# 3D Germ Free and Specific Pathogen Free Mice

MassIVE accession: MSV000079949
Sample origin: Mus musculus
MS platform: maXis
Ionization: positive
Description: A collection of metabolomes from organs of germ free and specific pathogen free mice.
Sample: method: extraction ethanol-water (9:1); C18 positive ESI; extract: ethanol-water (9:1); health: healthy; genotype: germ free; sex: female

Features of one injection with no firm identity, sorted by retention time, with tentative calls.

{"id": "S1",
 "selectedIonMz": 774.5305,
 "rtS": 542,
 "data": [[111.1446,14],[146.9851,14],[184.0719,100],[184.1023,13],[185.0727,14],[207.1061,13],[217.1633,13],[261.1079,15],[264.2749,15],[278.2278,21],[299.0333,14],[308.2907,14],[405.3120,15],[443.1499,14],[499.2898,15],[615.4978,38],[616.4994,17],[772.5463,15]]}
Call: Ion formula probably C41H77NO10P+. This scan alone may not settle the call.

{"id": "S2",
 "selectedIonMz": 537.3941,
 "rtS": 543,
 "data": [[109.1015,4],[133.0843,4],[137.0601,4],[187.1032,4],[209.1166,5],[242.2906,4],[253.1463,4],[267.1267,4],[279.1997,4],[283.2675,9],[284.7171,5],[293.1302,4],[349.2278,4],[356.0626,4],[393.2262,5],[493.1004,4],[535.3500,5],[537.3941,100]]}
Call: Ion formula probably C35H53O4+. This scan alone may not settle the call.

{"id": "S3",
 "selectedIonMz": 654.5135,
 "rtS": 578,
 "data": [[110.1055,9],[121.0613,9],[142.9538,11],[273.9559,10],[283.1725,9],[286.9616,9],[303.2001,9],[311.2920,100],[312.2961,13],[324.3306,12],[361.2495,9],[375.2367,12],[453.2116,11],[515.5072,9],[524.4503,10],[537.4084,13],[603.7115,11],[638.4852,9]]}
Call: Ion formula probably C34H72NO10+. This scan alone may not settle the call.

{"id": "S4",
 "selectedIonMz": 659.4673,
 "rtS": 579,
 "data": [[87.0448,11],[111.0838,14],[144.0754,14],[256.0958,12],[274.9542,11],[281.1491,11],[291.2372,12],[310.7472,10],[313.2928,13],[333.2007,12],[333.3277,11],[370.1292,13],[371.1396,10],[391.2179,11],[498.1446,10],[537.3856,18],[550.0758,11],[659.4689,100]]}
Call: Ion formula probably C34H68NaO10+. Another ion of the same compound would help confirm this.

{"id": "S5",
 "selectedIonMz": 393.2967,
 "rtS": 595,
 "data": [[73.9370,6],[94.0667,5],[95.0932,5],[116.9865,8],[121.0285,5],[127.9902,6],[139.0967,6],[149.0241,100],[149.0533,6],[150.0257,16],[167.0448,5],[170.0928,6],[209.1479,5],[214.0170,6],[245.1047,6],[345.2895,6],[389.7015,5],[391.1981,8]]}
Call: The ion is C22H42NaO4+. This scan alone may not settle the call.

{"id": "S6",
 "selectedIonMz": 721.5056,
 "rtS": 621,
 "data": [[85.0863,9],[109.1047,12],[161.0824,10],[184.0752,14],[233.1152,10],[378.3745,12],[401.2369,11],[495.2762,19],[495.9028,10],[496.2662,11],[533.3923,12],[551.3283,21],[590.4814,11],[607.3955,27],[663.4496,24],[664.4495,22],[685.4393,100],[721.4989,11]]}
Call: Ion formula probably C44H70N2O4P+. Another ion of the same compound would help confirm this.

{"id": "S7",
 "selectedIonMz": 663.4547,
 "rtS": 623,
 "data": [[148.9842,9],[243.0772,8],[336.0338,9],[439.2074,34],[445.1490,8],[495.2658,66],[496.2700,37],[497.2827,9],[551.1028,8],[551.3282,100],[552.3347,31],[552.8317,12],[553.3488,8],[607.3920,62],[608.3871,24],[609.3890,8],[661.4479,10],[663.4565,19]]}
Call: Precursor loses C4H8 to 607.3920. [M+H]+ of C42H63O4P; a weak lead is Tris(2,4-di-tert-butylphenyl)phosphate, CC(C)(C)c1ccc(OP(=O)(Oc2ccc(C(C)(C)C)cc2C(C)(C)C)Oc2ccc(C(C)(C)C)cc2C(C)(C)C)c(C(C)(C)C)c1 or something close to it. Class: Organic phosphoric acids and derivatives.
Candidates for C42H63O4P [M+H]+, with the chance of each: Tris(2,4-di-tert-butylphenyl)phosphate, CC(C)(C)c1ccc(OP(=O)(Oc2ccc(C(C)(C)C)cc2C(C)(C)C)Oc2ccc(C(C)(C)C)cc2C(C)(C)C)c(C(C)(C)C)c1 (31%) | tris(2,6-ditert-butylphenyl) phosphate, CC(C)(C)c1cccc(C(C)(C)C)c1OP(=O)(Oc1c(C(C)(C)C)cccc1C(C)(C)C)Oc1c(C(C)(C)C)cccc1C(C)(C)C (4%) | none of these (65%)

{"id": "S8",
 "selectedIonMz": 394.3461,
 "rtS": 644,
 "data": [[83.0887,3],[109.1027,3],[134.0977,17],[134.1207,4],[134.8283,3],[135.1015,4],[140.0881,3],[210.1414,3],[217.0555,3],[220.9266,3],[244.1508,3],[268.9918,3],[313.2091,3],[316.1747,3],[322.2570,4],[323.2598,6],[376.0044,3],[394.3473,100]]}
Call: Ion formula probably C28H44N+.

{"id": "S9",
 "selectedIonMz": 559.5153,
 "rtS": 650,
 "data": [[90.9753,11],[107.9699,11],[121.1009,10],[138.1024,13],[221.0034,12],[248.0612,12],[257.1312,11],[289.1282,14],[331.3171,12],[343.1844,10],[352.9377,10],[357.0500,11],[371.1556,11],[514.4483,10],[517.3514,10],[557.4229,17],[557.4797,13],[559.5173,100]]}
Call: The ion is C34H68N2NaO2+. Another ion of the same compound would help confirm this.

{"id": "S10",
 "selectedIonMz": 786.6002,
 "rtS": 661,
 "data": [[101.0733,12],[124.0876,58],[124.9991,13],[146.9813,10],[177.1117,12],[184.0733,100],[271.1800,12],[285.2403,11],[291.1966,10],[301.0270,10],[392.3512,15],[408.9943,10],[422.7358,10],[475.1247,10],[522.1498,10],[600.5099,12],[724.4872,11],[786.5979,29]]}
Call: Ion formula probably C44H85NO8P+. Class: Glycerophospholipids.

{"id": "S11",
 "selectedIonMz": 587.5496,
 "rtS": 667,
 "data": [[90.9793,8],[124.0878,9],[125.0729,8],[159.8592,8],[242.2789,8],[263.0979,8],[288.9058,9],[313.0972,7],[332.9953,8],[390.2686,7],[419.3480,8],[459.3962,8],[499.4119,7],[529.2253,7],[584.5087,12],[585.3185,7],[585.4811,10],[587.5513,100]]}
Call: Ion formula probably C36H72N2NaO2+. Another ion of the same compound would help confirm this.

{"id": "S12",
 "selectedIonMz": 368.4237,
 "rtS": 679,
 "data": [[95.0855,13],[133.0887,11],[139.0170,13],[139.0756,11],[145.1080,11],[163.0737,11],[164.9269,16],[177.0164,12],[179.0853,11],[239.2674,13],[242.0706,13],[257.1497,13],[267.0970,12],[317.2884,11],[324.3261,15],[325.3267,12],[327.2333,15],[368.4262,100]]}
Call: Ion formula probably C25H54N+. This scan alone may not settle the call. Much of the strong signal is not assigned to this ion.

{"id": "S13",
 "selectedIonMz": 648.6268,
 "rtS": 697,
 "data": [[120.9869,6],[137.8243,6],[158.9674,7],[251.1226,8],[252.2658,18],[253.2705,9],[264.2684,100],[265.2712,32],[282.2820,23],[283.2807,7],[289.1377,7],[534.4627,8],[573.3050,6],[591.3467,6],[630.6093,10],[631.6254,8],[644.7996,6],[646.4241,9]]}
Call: Likely the lipid Cer 42:2;O2 (C42H81NO3, [M+H]+).

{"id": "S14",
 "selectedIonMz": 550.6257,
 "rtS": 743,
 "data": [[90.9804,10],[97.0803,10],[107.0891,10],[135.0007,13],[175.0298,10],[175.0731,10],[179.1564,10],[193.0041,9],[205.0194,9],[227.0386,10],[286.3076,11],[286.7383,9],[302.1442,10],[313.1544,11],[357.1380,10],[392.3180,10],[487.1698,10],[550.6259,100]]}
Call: Ion formula probably C38H80N+. This scan alone may not settle the call.

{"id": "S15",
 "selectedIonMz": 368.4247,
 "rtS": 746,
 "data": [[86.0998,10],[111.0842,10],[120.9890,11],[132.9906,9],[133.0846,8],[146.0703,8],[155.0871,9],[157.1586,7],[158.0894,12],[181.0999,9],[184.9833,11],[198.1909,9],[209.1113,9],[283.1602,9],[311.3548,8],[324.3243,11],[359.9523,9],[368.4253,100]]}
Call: Ion formula probably C25H54N+.

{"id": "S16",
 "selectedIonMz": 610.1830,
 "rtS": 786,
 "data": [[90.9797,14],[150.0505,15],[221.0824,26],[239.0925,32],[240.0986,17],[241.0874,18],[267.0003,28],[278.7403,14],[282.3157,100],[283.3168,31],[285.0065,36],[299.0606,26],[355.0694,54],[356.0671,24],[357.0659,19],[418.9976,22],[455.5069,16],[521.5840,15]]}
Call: Reads as siloxane background ion. This scan alone may not settle the call.

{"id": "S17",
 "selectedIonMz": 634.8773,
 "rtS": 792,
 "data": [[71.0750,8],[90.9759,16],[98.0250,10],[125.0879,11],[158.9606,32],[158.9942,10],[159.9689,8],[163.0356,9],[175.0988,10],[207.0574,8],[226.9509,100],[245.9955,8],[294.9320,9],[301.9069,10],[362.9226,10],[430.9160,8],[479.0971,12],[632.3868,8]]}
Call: Reads as inorganic or metal-containing ion. This scan alone may not settle the call.

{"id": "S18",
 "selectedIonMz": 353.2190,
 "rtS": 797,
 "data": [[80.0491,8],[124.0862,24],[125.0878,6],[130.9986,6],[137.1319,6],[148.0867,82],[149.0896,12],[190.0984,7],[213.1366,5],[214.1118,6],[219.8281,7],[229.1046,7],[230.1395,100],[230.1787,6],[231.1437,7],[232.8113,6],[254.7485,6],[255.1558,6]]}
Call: Ion formula probably C18H25N8+.
